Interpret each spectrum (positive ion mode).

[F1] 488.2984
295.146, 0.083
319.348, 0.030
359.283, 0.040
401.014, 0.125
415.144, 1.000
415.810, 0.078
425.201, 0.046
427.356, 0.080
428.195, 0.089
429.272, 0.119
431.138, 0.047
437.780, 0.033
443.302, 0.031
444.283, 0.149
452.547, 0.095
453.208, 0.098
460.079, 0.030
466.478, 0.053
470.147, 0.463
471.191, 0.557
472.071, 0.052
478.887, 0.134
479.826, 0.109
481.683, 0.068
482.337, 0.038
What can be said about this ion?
Best ion formula, uncertain: C28H42NO6+. A better scan would help confirm this. Much of the strong signal is not assigned to this ion. Eluted at 92 s.

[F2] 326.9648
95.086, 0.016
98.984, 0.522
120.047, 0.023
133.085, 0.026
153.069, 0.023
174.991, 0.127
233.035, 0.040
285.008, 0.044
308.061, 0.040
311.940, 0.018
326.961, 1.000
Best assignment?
No formula scored well. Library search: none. Eluted at 104 s.

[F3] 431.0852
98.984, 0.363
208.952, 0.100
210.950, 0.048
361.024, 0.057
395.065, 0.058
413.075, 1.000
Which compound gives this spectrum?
Precursor loses H2O to 413.075. Formula candidates: C15H21N4O7P2+, score 0.09. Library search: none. Eluted at 167 s.

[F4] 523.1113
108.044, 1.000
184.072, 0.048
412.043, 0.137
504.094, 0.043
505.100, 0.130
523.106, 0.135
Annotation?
Precursor loses H2O to 505.100. Formula candidates: C29H19N2O8+, score 0.62. Top candidate: [M+H]+ of C29H18N2O8. Assuming C29H19N2O8+: fragment formulas: 505.100 C29H17N2O7+, 108.044 C6H6NO+. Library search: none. Eluted at 169 s.

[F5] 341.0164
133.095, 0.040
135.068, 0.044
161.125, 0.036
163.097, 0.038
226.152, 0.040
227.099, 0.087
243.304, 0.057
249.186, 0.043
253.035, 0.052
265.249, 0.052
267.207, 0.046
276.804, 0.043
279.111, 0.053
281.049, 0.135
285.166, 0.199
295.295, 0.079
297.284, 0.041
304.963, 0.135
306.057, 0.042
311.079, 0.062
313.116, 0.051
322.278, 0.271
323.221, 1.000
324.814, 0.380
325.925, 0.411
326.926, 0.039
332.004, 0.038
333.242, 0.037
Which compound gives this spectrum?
Likely inorganic or metal-containing ion. A better scan would help confirm this. Eluted at 219 s.

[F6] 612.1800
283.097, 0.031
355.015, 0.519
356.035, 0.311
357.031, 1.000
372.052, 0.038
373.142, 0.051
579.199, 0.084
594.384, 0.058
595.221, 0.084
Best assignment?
Likely siloxane background ion. A better scan would help confirm this. Eluted at 221 s.

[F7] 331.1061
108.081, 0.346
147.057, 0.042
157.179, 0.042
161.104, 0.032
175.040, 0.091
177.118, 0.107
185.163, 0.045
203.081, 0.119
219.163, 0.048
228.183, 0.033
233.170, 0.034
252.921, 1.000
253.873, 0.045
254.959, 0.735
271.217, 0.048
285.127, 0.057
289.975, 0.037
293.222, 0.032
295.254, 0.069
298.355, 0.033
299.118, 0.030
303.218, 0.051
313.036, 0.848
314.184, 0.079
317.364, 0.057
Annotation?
Best ion formula, uncertain: C20H15N2O3+. A better scan would help confirm this. Much of the strong signal is not assigned to this ion. Eluted at 223 s.

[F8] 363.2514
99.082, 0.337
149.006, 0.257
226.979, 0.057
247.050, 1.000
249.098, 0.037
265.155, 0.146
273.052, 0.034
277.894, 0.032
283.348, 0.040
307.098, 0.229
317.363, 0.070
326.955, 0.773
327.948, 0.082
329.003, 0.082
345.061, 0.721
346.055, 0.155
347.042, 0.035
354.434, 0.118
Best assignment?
Best ion formula, uncertain: C22H35O4+. Much of the strong signal is not assigned to this ion. Eluted at 232 s.

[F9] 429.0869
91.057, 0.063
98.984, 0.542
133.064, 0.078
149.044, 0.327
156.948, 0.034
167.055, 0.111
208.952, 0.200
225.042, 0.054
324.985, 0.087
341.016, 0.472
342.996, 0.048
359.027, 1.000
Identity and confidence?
Likely siloxane background ion. Eluted at 243 s.

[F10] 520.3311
131.069, 0.031
133.085, 1.000 (C6H13O3+ (piece *CCOCCOCCO))
177.111, 0.198 (C8H17O4+ (piece *CCOCCOCCOCCO))
184.074, 0.095
236.168, 0.031
461.943, 0.034
Annotation?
[M+NH4]+ of C22H46O12, probably undecaethylene glycol, OCCOCCOCCOCCOCCOCCOCCOCCOCCOCCOCCO. Class: Organooxygen compounds. Eluted at 249 s.
Chance of each structure for C22H46O12 [M+NH4]+: undecaethylene glycol, OCCOCCOCCOCCOCCOCCOCCOCCOCCOCCOCCO: 85%; other: 15%

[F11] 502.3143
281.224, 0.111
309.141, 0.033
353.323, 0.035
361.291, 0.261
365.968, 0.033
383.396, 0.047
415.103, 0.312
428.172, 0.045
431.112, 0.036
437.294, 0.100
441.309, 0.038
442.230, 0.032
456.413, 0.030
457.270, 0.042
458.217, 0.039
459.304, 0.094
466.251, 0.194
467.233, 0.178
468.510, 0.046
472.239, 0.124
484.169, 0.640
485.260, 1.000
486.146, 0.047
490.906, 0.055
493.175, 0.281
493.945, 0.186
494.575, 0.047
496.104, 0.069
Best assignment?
Best ion formula, uncertain: C29H44NO6+. A better scan would help confirm this. Much of the strong signal is not assigned to this ion. Eluted at 274 s.

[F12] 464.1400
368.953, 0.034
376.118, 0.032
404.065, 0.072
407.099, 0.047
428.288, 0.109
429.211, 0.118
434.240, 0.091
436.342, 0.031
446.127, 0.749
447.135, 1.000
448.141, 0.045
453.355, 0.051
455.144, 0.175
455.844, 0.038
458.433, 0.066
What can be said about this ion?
Formula candidates: C19H30NO8S2+, score 0.11. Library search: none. Eluted at 280 s.

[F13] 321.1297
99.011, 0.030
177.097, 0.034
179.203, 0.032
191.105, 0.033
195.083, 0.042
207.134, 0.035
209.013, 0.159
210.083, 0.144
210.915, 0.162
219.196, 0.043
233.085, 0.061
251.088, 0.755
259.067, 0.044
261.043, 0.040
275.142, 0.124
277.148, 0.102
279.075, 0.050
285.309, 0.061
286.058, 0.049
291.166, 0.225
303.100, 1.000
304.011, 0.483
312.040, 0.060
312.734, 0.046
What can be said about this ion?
Best ion formula, uncertain: C15H22NaO6+. A better scan would help confirm this. Much of the strong signal is not assigned to this ion. Eluted at 306 s.

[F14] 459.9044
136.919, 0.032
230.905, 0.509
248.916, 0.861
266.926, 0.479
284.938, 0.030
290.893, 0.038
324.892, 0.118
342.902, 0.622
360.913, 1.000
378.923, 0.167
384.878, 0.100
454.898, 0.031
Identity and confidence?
Likely inorganic or metal-containing ion. Eluted at 314 s.

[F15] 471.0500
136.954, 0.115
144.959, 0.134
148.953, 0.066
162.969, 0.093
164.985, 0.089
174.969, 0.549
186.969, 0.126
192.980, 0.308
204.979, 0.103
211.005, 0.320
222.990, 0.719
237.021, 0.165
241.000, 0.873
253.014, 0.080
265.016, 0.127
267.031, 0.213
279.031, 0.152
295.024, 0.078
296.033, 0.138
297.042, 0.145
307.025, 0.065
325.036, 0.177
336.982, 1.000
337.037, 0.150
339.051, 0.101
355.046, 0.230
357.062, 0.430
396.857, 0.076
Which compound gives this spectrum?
Formula candidates: C18H19N2O9S2+, score 0.17. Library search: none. Eluted at 323 s.

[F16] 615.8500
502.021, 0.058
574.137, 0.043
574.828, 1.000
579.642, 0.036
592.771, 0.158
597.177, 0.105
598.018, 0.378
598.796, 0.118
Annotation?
Likely inorganic or metal-containing ion. A better scan would help confirm this. Eluted at 356 s.

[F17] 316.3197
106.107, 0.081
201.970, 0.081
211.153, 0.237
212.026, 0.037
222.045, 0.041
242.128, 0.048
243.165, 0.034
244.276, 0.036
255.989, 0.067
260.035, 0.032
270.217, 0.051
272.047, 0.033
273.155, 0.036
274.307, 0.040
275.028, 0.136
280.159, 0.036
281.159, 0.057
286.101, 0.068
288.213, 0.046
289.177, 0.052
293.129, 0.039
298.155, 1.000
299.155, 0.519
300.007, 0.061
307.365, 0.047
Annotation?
Best ion formula, uncertain: C19H42NO2+. Much of the strong signal is not assigned to this ion. Eluted at 362 s.

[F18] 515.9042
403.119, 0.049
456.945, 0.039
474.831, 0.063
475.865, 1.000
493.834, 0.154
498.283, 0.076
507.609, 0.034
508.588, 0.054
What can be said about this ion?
Likely inorganic or metal-containing ion. A better scan would help confirm this. Eluted at 372 s.

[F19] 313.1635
95.085, 0.031
109.101, 0.107 (C8H13+)
125.096, 0.030
137.096, 0.041 (C9H13O+ (loss of C7H12O5))
139.075, 0.098 (C8H11O2+ (loss of C8H14O4))
149.132, 0.089 (C11H17+ (loss of C5H8O6))
151.148, 0.113 (C11H19+ (loss of C5H6O6))
167.143, 0.078 (C11H19O+ (loss of C5H6O5))
191.143, 0.042 (C13H19O+ (loss of C3H6O5))
193.158, 0.047 (C13H21O+ (loss of C3H4O5))
195.137, 1.000 (C12H19O2+ (loss of C4H6O4))
Annotation?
Best ion formula, uncertain: C16H25O6+. Eluted at 392 s.

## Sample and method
Organism or sample type: Homo sapiens
MS platform: LTQ Orbitrap Velos
Preparation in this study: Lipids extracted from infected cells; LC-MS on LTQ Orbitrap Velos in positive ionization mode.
Run details: time: 60 h post-infection; method: lipidomics, positive ionization, LTQ Orbitrap Velos; treatment: mock infection; material: cells; strain: 2B4; dose: MOI 5
Project: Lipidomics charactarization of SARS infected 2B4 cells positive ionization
Tags: proteomics
